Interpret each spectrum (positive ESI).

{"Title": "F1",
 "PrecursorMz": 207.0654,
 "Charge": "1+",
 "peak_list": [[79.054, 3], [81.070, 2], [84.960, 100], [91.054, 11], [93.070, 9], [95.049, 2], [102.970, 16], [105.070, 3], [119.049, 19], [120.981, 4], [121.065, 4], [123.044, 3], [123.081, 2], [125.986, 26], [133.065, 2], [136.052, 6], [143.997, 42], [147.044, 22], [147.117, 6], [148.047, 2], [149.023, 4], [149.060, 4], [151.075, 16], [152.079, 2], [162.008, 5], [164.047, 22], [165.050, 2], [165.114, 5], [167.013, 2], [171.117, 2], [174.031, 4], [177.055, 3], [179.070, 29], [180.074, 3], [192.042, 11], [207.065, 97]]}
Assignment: Tentative composition C11H11O4+. Retention 233 s.

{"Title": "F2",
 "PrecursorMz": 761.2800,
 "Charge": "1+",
 "peak_list": [[107.049, 13, "C7H7O+"], [121.029, 23, "C7H5O2+"], [131.050, 17, "C9H7O+"], [133.029, 26, "C8H5O2+"], [137.060, 47, "C8H9O2+"], [149.060, 18, "C9H9O2+"], [151.039, 55, "C8H7O3+"], [151.076, 14, "C9H11O2+"], [153.055, 57, "C8H9O3+"], [161.060, 12, "C10H9O2+"], [163.076, 15, "C10H11O2+"], [165.055, 17, "C9H9O3+"], [167.070, 100, "C9H11O3+"], [173.060, 13, "C11H9O2+"], [175.076, 10, "C11H11O2+"], [177.054, 14, "C10H9O3+"], [181.050, 48, "C9H9O4+"], [189.054, 10, "C11H9O3+"], [191.070, 75, "C11H11O3+"], [203.071, 13, "C12H11O3+"], [207.065, 14, "C11H11O4+"], [267.101, 12, "C17H15O3+"], [295.096, 20, "C18H15O4+"], [307.097, 12, "C19H15O4+"], [309.111, 10, "C19H17O4+"], [323.091, 67, "C19H15O5+"], [324.095, 16], [327.123, 32, "C19H19O5+"], [329.102, 14, "C18H17O6+"], [337.107, 11, "C20H17O5+"], [355.118, 96, "C20H19O6+"], [356.122, 17], [357.133, 13, "C20H21O6+"], [367.118, 13, "C21H19O6+"], [385.129, 11, "C21H21O7+"], [565.208, 24, "C31H33O10+ (C10H12O4 lost)"]]}
Assignment: Ion C41H45O14+, likely [M+H]+ of C41H44O14; structure open. Confidence 0.77. Retention 225 s.

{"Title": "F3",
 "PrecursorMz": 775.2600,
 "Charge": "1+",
 "peak_list": [[77.037, 3], [97.968, 4], [107.049, 4, "C7H7O+"], [114.909, 4], [121.029, 9, "C7H5O2+"], [125.012, 3], [131.049, 6, "C9H7O+"], [137.060, 21, "C8H9O2+"], [151.040, 5, "C8H7O3+"], [157.065, 4, "C11H9O+"], [161.060, 7, "C10H9O2+"], [163.075, 7, "C10H11O2+"], [167.070, 40, "C9H11O3+"], [173.062, 4], [175.036, 24, "C8H8NaO3+"], [175.076, 4, "C11H11O2+"], [177.055, 5, "C10H9O3+"], [181.050, 22, "C9H9O4+"], [182.055, 4], [191.070, 23, "C11H11O3+"], [193.085, 5, "C11H13O3+"], [205.047, 100, "C9H10NaO4+"], [242.178, 4], [337.107, 5, "C20H17O5+"], [357.135, 6, "C20H21O6+"]]}
Assignment: Likely COc1cc(C(O)C(CO)Oc2c(OC)cc(C3OCC(C(O)c4cc(OC)c(O)c(OC)c4)C3COC(=O)c3ccc(O)cc3)cc2OC)ccc1O (C39H44O15, [M+Na]+). Confidence 0.73. Retention 207 s.
Ranked candidates for C39H44O15 [M+Na]+: COc1cc(C(O)C(CO)Oc2c(OC)cc(C3OCC(C(O)c4cc(OC)c(O)c(OC)c4)C3COC(=O)c3ccc(O)cc3)cc2OC)ccc1O: 0.73; other: 0.27

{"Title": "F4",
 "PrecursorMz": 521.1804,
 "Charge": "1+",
 "peak_list": [[79.054, 4, "C6H7+"], [95.086, 4, "C7H11+"], [107.049, 12, "C7H7O+"], [109.101, 4, "C8H13+"], [121.028, 96, "C7H5O2+"], [122.032, 6], [125.096, 7, "C8H13O+"], [133.101, 4, "C10H13+"], [137.060, 4, "C8H9O2+"], [167.070, 18, "C9H11O3+"], [186.068, 5], [189.112, 4, "C9H17O4+"], [201.091, 4, "C13H13O2+"], [227.128, 4, "C12H19O4+"], [229.086, 18, "C14H13O3+"], [231.102, 13, "C14H15O3+"], [263.106, 8, "C18H15O2+"], [276.078, 6], [290.092, 6], [291.100, 16, "C19H15O3+"], [292.107, 5], [293.080, 4], [307.095, 5, "C19H15O4+"], [308.103, 7], [319.096, 8, "C20H15O4+"], [323.128, 11, "C20H19O4+ (C9H10O5 lost)"], [336.099, 8], [337.106, 6, "C20H17O5+ (C9H12O4 lost)"], [350.117, 4], [351.122, 18, "C21H19O5+ (C8H10O4 lost)"], [352.128, 8], [353.103, 6, "C20H17O6+ (C9H12O3 lost)"], [368.126, 16, "C21H20O6+•"], [369.130, 6], [383.149, 100, "C22H23O6+ (C7H6O3 lost)"], [384.152, 28]]}
Assignment: Ion C29H29O9+, likely [M+H]+ of C29H28O9; structure open. Confidence 0.70. Retention 248 s.

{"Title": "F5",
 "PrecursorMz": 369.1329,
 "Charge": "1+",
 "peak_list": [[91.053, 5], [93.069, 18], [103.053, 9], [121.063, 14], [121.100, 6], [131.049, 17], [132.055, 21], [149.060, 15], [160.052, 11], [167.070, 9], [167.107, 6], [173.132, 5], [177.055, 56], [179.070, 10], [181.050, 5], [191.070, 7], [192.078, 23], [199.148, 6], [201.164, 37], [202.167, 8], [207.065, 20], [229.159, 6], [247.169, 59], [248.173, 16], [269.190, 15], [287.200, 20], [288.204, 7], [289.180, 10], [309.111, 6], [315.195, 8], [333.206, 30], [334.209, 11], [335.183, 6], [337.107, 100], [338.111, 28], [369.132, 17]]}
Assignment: Ion C21H21O6+, likely [M+H]+ of C21H20O6; structure open. Retention 223 s.

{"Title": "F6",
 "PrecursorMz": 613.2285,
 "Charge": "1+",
 "peak_list": [[107.049, 5, "C7H7O+"], [121.029, 4, "C7H5O2+"], [131.049, 4, "C9H7O+"], [137.060, 100, "C8H9O2+"], [138.063, 9], [151.039, 5, "C8H7O3+"], [153.054, 4], [161.060, 5, "C10H9O2+"], [167.070, 57, "C9H11O3+"], [168.073, 5], [170.997, 4], [173.060, 8, "C11H9O2+"], [175.075, 5, "C11H11O2+"], [177.055, 13, "C10H9O3+"], [178.059, 5], [181.050, 25, "C9H9O4+"], [191.071, 11, "C11H11O3+"], [195.065, 4, "C10H11O4+"], [197.012, 8], [203.070, 4, "C12H11O3+"], [205.086, 5, "C12H13O3+"], [209.081, 6, "C11H13O4+"], [233.081, 7, "C13H13O4+"], [234.088, 5], [235.097, 7, "C13H15O4+"], [303.018, 5], [305.032, 5], [315.122, 4, "C18H19O5+"], [321.028, 8], [323.044, 5], [354.105, 5], [357.133, 16, "C20H21O6+"], [387.144, 48, "C21H23O7+"], [388.147, 12], [411.075, 4], [429.086, 5]]}
Assignment: Ion C32H37O12+, likely [M+H]+ of C32H36O12; structure open. Likely class: Furanoid lignans. Confidence 0.78. Retention 216 s.

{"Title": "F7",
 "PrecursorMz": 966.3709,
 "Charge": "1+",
 "peak_list": [[107.049, 17, "C7H7O+"], [121.028, 56, "C7H5O2+"], [131.049, 8, "C9H7O+"], [133.028, 11, "C8H5O2+"], [137.060, 56, "C8H9O2+"], [147.044, 10, "C9H7O2+"], [167.070, 100, "C9H11O3+"], [175.076, 9, "C11H11O2+"], [179.070, 9, "C10H11O3+"], [181.050, 23, "C9H9O4+"], [191.070, 12, "C11H11O3+"], [195.066, 13, "C10H11O4+"], [203.070, 11, "C12H11O3+"], [205.048, 9], [217.086, 10, "C13H13O3+"], [233.081, 20, "C13H13O4+"], [234.088, 14, "C13H14O4+•"], [235.096, 17, "C13H15O4+"], [245.080, 14, "C14H13O4+"], [263.091, 11, "C14H15O5+"], [277.086, 8, "C18H13O3+"], [297.111, 9, "C18H17O4+"], [309.111, 9, "C19H17O4+"], [315.122, 33, "C18H19O5+"], [327.122, 10, "C19H19O5+"], [337.106, 9, "C20H17O5+"], [351.214, 11], [367.117, 10, "C21H19O6+"], [383.147, 13, "C22H23O6+"], [387.142, 12, "C21H23O7+"], [397.126, 9, "C22H21O7+"], [399.144, 11, "C22H23O7+"], [415.138, 14, "C22H23O8+"], [416.146, 10, "C32H18N+"], [417.155, 13, "C22H25O8+"], [565.211, 8]]}
Assignment: Tentative composition C49H60NO19+. This scan alone may not settle the call. Confidence 0.70. Retention 213 s.

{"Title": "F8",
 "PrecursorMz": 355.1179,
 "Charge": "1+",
 "peak_list": [[55.018, 20, "C3H3O+"], [95.086, 6, "C7H11+"], [107.049, 7, "C7H7O+"], [113.060, 9, "C6H9O2+"], [121.028, 32, "C7H5O2+"], [137.060, 8, "C8H9O2+"], [153.055, 6, "C8H9O3+"], [161.096, 9, "C11H13O+ (C9H6O5 lost)"], [167.070, 27, "C9H11O3+ (C11H8O3 lost)"], [173.060, 10, "C11H9O2+ (C9H10O4 lost)"], [193.050, 7, "C10H9O4+ (C10H10O2 lost)"], [201.055, 10, "C12H9O3+ (C8H10O3 lost)"], [207.081, 8, "C15H11O+ (C5H8O5 lost)"], [234.067, 7], [235.075, 9, "C16H11O2+ (C4H8O4 lost)"], [243.088, 6], [244.096, 7], [245.080, 23, "C14H13O4+ (C6H6O2 lost)"], [249.091, 10, "C17H13O2+ (C3H6O4 lost)"], [249.185, 7], [251.070, 6, "C16H11O3+ (C4H8O3 lost)"], [252.078, 18, "C16H12O3+•"], [259.118, 25], [263.070, 9, "C17H11O3+ (C3H8O3 lost)"], [264.076, 7], [267.101, 24, "C17H15O3+ (C3H4O3 lost)"], [277.087, 12, "C18H13O3+ (C2H6O3 lost)"], [280.073, 13, "C17H12O4+•"], [294.086, 6], [295.096, 38, "C18H15O4+ (C2H4O2 lost)"], [296.103, 11, "C18H16O4+•"], [305.070, 28], [323.091, 100, "C19H15O5+ (CH4O lost)"], [324.095, 25], [327.121, 12, "C19H19O5+ (CO lost)"], [355.117, 46, "C20H19O6+ precursor"]]}
Assignment: Ion C20H19O6+, likely [M+H]+ of C20H18O6; structure open. Confidence 0.72. Retention 209 s.
Ranked candidates for C20H18O6 [M+H]+: COC1=C(c2ccc(O)cc2)C2(CO2)C(OC)(c2ccc(O)cc2)C1=O: 0.07; 3-Hydroxyterphenyllin, COc1cc(-c2ccc(O)cc2)c(OC)c(O)c1-c1ccc(O)c(O)c1: 0.03; other: 0.90

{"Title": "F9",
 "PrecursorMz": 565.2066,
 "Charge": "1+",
 "peak_list": [[55.018, 10, "C3H3O+"], [93.033, 5, "C6H5O+"], [105.034, 10, "C7H5O+"], [107.049, 9, "C7H7O+"], [110.036, 7], [111.044, 17, "C6H7O2+"], [119.049, 10, "C8H7O+"], [121.028, 18, "C7H5O2+"], [125.060, 10, "C7H9O2+"], [131.049, 12, "C9H7O+"], [137.060, 17, "C8H9O2+"], [147.044, 19, "C9H7O2+"], [151.076, 6, "C9H11O2+"], [153.055, 100, "C8H9O3+"], [154.058, 8], [161.060, 6, "C10H9O2+"], [167.071, 12, "C9H11O3+"], [173.060, 7, "C11H9O2+"], [179.070, 9, "C10H11O3+"], [245.081, 18, "C14H13O4+"], [249.092, 7, "C17H13O2+"], [252.078, 9], [267.104, 12], [277.086, 7, "C18H13O3+"], [280.073, 5], [295.096, 21, "C18H15O4+"], [296.101, 6], [323.091, 94, "C19H15O5+"], [324.095, 23], [325.105, 7, "C19H17O5+"], [337.106, 7, "C20H17O5+"], [339.123, 5, "C20H19O5+"], [340.131, 5], [355.118, 64, "C20H19O6+"], [356.121, 16], [367.120, 7, "C21H19O6+ (C10H14O4 lost)"]]}
Assignment: Ion C31H33O10+, likely [M+H]+ of C31H32O10; structure open. Confidence 0.81. Retention 209 s.

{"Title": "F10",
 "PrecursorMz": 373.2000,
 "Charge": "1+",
 "peak_list": [[67.055, 3, "C5H7+"], [69.070, 3, "C5H9+"], [81.070, 5, "C6H9+"], [83.086, 4, "C6H11+"], [85.065, 3, "C5H9O+"], [93.070, 6, "C7H9+"], [95.086, 7, "C7H11+"], [97.065, 3, "C6H9O+"], [105.070, 4, "C8H9+"], [107.049, 8, "C7H7O+"], [107.086, 5, "C8H11+"], [109.065, 3, "C7H9O+"], [109.101, 8, "C8H13+"], [111.044, 4, "C6H7O2+"], [111.080, 3, "C7H11O+"], [119.086, 3, "C9H11+"], [121.028, 65, "C7H5O2+"], [121.065, 4, "C8H9O+"], [121.101, 4, "C9H13+"], [122.032, 7], [123.080, 5, "C8H11O+"], [125.096, 4, "C8H13O+"], [133.101, 5, "C10H13+"], [137.060, 7, "C8H9O2+"], [137.096, 4, "C9H13O+"], [151.075, 4, "C9H11O2+"], [155.107, 4, "C9H15O2+"], [167.071, 7, "C9H11O3+"], [176.084, 4], [177.055, 4, "C10H9O3+ (C10H21NaO2 lost)"], [189.091, 3, "C12H13O2+ (C8H17NaO3 lost)"], [275.201, 4, "C18H27O2+ (C2H3NaO3 lost)"], [293.212, 3, "C18H29O3+ (C2HNaO2 lost)"], [315.196, 3, "C20H27O3+ (H3NaO2 lost)"], [355.187, 6, "C20H28NaO4+ (H2O lost)"], [373.199, 100, "C20H30NaO5+ precursor"]]}
Assignment: Tentative composition C20H30NaO5+. This scan alone may not settle the call. Confidence 0.90. Retention 225 s.

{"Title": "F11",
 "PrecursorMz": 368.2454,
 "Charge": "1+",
 "peak_list": [[67.055, 5, "C5H7+"], [81.070, 5, "C6H9+"], [93.070, 6, "C7H9+"], [95.086, 9, "C7H11+"], [105.070, 6, "C8H9+"], [107.086, 28, "C8H11+"], [109.101, 7, "C8H13+"], [119.086, 5, "C9H11+"], [121.101, 18, "C9H13+"], [145.101, 5, "C11H13+"], [149.096, 7, "C10H13O+"], [167.107, 47, "C10H15O2+"], [168.110, 7], [171.117, 4, "C13H15+ (C7H19NO5 lost)"], [173.132, 12, "C13H17+ (C7H17NO5 lost)"], [197.132, 13, "C15H17+ (C5H17NO5 lost)"], [199.148, 5, "C15H19+ (C5H15NO5 lost)"], [215.143, 19], [229.159, 4], [233.154, 100, "C15H21O2+ (C5H13NO3 lost)"], [234.157, 18], [241.195, 4], [243.138, 4], [251.163, 18, "C15H23O3+ (C5H11NO2 lost)"], [259.205, 4, "C18H27O+ (C2H7NO4 lost)"], [261.148, 4], [269.190, 11, "C19H25O+ (CH9NO4 lost)"], [287.200, 15, "C19H27O2+ (CH7NO3 lost)"], [289.085, 5], [305.080, 4], [305.210, 6, "C19H29O3+ (CH5NO2 lost)"], [307.095, 5], [333.206, 9, "C20H29O4+ (H2O + NH3 lost)"], [335.091, 25], [336.095, 8], [337.106, 7]]}
Assignment: Tentative composition C20H34NO5+. Confidence 0.74. Retention 259 s.

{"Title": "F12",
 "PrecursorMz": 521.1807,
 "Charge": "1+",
 "peak_list": [[107.049, 8, "C7H7O+"], [121.028, 100, "C7H5O2+"], [122.032, 8], [137.060, 4], [167.070, 16, "C9H11O3+"], [201.091, 5, "C13H13O2+"], [229.086, 15, "C14H13O3+"], [231.102, 9, "C14H15O3+"], [245.097, 4], [248.083, 6], [262.098, 3], [263.106, 10, "C18H15O2+"], [276.077, 6], [277.083, 4], [290.093, 6], [291.101, 18, "C19H15O3+"], [292.106, 5], [293.080, 4], [307.096, 4, "C19H15O4+"], [308.104, 9], [319.096, 11, "C20H15O4+"], [320.102, 4], [321.075, 3], [322.119, 3], [323.128, 17, "C20H19O4+ (C9H10O5 lost)"], [324.132, 3], [336.099, 14, "C20H16O5+•"], [337.105, 8, "C20H17O5+ (C9H12O4 lost)"], [350.114, 3], [351.123, 26, "C21H19O5+ (C8H10O4 lost)"], [352.128, 8], [353.102, 7, "C20H17O6+ (C9H12O3 lost)"], [368.126, 14, "C21H20O6+•"], [369.130, 5], [383.149, 99, "C22H23O6+ (C7H6O3 lost)"], [384.152, 26]]}
Assignment: Ion C29H29O9+, likely [M+H]+ of C29H28O9; structure open. Confidence 0.71. Retention 220 s.

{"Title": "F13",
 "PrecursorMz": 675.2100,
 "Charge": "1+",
 "peak_list": [[107.049, 6, "C7H7O+"], [121.028, 37, "C7H5O2+"], [122.032, 3], [157.065, 2], [167.070, 20, "C9H11O3+"], [181.049, 9, "C9H9O4+"], [185.060, 2], [191.034, 2], [211.133, 4], [217.086, 4], [230.058, 2], [233.080, 4], [245.081, 100, "C14H13O4+"], [246.085, 12], [247.075, 1], [279.101, 2], [292.072, 1], [293.210, 1], [307.095, 4, "C19H15O4+"], [324.099, 2], [335.091, 2], [337.071, 1], [339.123, 5, "C20H19O5+"], [340.127, 2], [341.267, 2], [347.183, 5, "C20H27O5+"], [349.199, 2], [351.214, 3], [352.093, 2], [367.118, 12, "C21H19O6+"], [368.123, 4], [384.121, 3], [399.144, 12, "C22H23O7+"], [400.147, 3], [417.153, 4], [537.182, 3]]}
Assignment: Tentative composition C36H35O13+. Confidence 0.61. Retention 245 s.

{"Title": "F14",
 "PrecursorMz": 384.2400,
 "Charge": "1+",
 "peak_list": [[67.055, 20, "C5H7+"], [71.049, 18, "C4H7O+"], [83.086, 27, "C6H11+"], [87.026, 36], [89.060, 18, "C4H9O2+"], [95.086, 62, "C7H11+"], [97.101, 22, "C7H13+"], [107.085, 23, "C8H11+"], [109.101, 38, "C8H13+"], [111.080, 17, "C7H11O+"], [118.998, 29, "C3H3O5+"], [121.101, 20, "C9H13+"], [125.096, 29, "C8H13O+"], [135.080, 23, "C9H11O+"], [137.096, 24, "C9H13O+"], [159.117, 32, "C12H15+"], [167.107, 32, "C10H15O2+"], [171.117, 23, "C13H15+"], [173.132, 39, "C13H17+"], [175.061, 32, "C7H11O5+"], [187.148, 19, "C14H19+ (C6H15NO6 lost)"], [189.112, 17, "C9H17O4+ (C11H17NO2 lost)"], [195.100, 21], [197.132, 30, "C15H17+ (C5H17NO6 lost)"], [215.143, 73], [217.086, 28], [233.154, 25, "C15H21O2+ (C5H13NO4 lost)"], [239.180, 24, "C18H23+ (C2H11NO6 lost)"], [257.190, 75, "C18H25O+ (C2H9NO5 lost)"], [261.148, 24], [285.184, 50, "C19H25O2+ (CH9NO4 lost)"], [303.195, 53, "C19H27O3+ (CH7NO3 lost)"], [321.205, 24, "C19H29O4+ (CH5NO2 lost)"], [331.190, 41, "C20H27O4+ (2 H2O + NH3 lost)"], [349.201, 100, "C20H29O5+ (H2O + NH3 lost)"], [350.206, 26]]}
Assignment: Ion C20H34NO6+, likely [M+NH4]+ of C20H30O6; structure open. This scan alone may not settle the call. Confidence 0.70. Retention 241 s.

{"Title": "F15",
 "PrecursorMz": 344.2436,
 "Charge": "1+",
 "peak_list": [[57.034, 22, "C3H5O+"], [67.055, 38, "C5H7+"], [69.070, 25, "C5H9+"], [79.054, 38, "C6H7+"], [81.070, 52, "C6H9+"], [83.086, 27, "C6H11+"], [91.054, 23, "C7H7+"], [93.070, 43, "C7H9+"], [95.049, 20, "C6H7O+"], [95.086, 58, "C7H11+"], [97.065, 31, "C6H9O+"], [97.101, 23, "C7H13+"], [99.080, 20, "C6H11O+"], [105.070, 55, "C8H9+"], [107.049, 20, "C7H7O+"], [107.086, 37, "C8H11+"], [109.065, 31, "C7H9O+"], [109.101, 35, "C8H13+"], [119.086, 28, "C9H11+"], [121.028, 61, "C7H5O2+"], [121.101, 33, "C9H13+"], [123.080, 46, "C8H11O+"], [125.096, 31, "C8H13O+"], [131.086, 19, "C10H11+"], [133.101, 24, "C10H13+"], [137.096, 20, "C9H13O+"], [147.117, 19, "C11H15+ (C7H19NO5 lost)"], [149.096, 23, "C10H13O+ (C8H21NO4 lost)"], [151.075, 62, "C9H11O2+ (C9H23NO3 lost)"], [169.086, 73, "C9H13O3+ (C9H21NO2 lost)"], [191.070, 28], [193.122, 23], [273.185, 33, "C18H25O2+ (H9NO3 lost)"], [291.195, 76, "C18H27O3+ (2 H2O + NH3 lost)"], [292.199, 19], [313.107, 100]]}
Assignment: Ion C18H34NO5+, likely [M+NH4]+ of C18H30O5; structure open. Confidence 0.93. Retention 245 s.

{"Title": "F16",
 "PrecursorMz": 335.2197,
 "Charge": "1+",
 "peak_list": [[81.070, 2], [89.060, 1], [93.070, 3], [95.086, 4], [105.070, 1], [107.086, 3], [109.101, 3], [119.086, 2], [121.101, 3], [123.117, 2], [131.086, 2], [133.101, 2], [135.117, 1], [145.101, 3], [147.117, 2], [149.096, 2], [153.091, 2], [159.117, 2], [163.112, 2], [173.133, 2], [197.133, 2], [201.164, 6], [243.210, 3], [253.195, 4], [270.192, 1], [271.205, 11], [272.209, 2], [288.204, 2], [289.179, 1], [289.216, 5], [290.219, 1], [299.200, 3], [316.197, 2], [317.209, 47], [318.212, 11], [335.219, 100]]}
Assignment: Tentative composition C20H31O4+. This scan alone may not settle the call. Retention 243 s.

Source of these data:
MS platform: Q Exactive
Study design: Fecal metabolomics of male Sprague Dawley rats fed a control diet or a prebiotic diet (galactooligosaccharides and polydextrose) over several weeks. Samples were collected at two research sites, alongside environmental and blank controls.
Sample metadata: run type: medium control; material: bedding
Study: ONR RatStudy
